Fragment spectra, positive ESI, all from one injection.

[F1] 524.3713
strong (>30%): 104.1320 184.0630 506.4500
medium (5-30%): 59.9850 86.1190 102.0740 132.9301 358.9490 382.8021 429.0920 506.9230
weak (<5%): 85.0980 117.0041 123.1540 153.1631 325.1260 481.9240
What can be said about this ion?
The ion is C26H55NO7P+. A better scan would help confirm this. Observed at 50.1 min.

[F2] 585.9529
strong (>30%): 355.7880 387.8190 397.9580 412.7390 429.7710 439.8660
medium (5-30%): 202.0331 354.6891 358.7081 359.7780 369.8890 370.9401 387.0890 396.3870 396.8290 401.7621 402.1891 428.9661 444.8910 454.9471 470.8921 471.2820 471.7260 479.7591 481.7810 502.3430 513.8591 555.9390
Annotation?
Likely inorganic or metal-containing ion. Observed at 50.1 min.

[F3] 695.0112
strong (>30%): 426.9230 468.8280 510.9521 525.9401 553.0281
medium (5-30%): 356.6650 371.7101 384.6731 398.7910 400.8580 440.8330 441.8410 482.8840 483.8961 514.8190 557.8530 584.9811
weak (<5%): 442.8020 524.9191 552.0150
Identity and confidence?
Likely inorganic or metal-containing ion. Observed at 50.1 min.

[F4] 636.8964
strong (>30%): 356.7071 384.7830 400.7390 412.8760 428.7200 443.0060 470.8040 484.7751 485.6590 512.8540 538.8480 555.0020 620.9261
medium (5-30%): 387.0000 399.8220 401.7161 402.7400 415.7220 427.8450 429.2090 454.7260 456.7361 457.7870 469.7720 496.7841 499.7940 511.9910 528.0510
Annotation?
Likely inorganic or metal-containing ion. Observed at 50.1 min.

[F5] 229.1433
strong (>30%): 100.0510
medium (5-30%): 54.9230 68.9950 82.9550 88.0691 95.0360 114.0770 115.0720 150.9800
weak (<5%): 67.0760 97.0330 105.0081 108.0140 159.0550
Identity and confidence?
Best ion formula, uncertain: C12H21O4+. Observed at 50.1 min.

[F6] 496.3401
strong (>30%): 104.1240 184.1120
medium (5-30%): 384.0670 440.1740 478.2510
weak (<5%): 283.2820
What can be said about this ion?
Best ion formula, uncertain: C24H51NO7P+. Observed at 50.1 min.
Assigned peaks: 184.1120 C13H14N+

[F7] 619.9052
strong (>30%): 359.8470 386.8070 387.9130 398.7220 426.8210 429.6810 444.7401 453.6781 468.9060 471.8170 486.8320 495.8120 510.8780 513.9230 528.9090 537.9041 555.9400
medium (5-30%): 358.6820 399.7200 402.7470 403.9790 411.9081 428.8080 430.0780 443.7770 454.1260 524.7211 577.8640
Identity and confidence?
Likely inorganic or metal-containing ion. Observed at 50.1 min.

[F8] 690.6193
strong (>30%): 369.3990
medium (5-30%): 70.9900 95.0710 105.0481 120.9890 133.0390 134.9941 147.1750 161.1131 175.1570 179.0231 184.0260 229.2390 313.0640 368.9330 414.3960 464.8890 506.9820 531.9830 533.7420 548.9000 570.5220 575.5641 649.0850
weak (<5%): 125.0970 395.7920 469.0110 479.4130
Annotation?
Best ion formula, uncertain: C47H80NO2+. A better scan would help confirm this. Observed at 50.1 min.

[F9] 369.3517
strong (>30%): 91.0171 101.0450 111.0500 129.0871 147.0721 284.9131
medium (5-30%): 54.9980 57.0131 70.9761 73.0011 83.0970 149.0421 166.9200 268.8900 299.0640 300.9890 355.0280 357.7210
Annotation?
Best ion formula, uncertain: C27H45+. May be an in-source fragment. Some main peaks are unassigned, so the spectrum may be mixed. Observed at 50.1 min.

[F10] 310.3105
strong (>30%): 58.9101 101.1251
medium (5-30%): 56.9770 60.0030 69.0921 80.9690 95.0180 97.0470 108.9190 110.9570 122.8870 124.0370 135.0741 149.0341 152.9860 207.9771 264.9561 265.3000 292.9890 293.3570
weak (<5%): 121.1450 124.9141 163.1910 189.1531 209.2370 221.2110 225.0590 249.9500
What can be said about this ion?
Best ion formula, uncertain: C20H40NO+. Some main peaks are unassigned, so the spectrum may be mixed. Observed at 50.1 min.

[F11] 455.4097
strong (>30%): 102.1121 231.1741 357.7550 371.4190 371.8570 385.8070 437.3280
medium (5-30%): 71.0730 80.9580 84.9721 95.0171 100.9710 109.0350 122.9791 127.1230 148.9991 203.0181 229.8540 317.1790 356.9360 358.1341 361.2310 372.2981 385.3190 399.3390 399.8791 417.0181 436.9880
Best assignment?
Not annotated. Observed at 50.1 min.

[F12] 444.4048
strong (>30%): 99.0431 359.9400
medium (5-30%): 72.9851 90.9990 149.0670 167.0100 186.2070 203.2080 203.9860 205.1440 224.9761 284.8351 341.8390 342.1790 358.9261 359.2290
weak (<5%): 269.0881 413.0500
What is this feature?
Best ion formula, uncertain: C26H54NO4+. Some main peaks are unassigned, so the spectrum may be mixed. Observed at 50.1 min.

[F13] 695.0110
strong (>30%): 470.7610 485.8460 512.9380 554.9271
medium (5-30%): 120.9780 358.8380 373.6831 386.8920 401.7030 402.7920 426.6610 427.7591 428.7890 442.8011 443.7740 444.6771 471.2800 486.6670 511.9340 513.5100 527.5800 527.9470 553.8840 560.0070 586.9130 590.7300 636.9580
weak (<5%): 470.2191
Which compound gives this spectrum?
Likely inorganic or metal-containing ion. Observed at 50.1 min.

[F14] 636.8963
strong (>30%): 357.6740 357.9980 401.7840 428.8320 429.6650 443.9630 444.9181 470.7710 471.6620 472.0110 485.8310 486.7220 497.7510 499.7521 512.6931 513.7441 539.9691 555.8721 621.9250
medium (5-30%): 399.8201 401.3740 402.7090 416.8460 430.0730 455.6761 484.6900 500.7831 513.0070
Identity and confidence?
Likely inorganic or metal-containing ion. Observed at 50.1 min.

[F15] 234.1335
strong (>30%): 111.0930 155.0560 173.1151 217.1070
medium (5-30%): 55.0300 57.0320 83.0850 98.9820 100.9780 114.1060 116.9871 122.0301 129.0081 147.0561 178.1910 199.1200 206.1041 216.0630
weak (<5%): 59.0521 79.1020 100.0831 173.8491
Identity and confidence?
Mass differences fit NH3 to 217.1070. Observed at 50.2 min.

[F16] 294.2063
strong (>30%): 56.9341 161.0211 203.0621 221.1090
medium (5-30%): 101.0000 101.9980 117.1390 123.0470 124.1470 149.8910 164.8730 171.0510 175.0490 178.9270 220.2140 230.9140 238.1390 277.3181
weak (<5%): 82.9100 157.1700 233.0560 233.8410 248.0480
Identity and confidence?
Best ion formula, uncertain: C17H28NO3+. Some main peaks are unassigned, so the spectrum may be mixed. Observed at 50.2 min.

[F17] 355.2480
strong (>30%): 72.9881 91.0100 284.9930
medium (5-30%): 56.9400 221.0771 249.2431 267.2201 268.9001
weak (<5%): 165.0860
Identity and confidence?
Likely siloxane background ion. A better scan would help confirm this. Observed at 50.2 min.

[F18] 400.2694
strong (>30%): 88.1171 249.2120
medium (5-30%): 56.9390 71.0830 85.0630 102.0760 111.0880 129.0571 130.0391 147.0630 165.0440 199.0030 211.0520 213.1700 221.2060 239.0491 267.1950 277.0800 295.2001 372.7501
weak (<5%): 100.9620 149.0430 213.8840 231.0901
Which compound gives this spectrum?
Best ion formula, uncertain: C21H38NO6+. Some main peaks are unassigned, so the spectrum may be mixed. Observed at 50.2 min.

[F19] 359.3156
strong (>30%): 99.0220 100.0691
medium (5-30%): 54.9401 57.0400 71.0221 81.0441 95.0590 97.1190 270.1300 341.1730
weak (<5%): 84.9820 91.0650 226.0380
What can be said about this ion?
Best ion formula, uncertain: C21H43O4+. Observed at 50.2 min.

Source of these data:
Organism or sample type: Homo sapiens
Instrument: Orbitrap Eclipse
Material: plasma (NIST SRM 1950 reference material)
Method: MS/MS in quadrupole linear ion trap
Study: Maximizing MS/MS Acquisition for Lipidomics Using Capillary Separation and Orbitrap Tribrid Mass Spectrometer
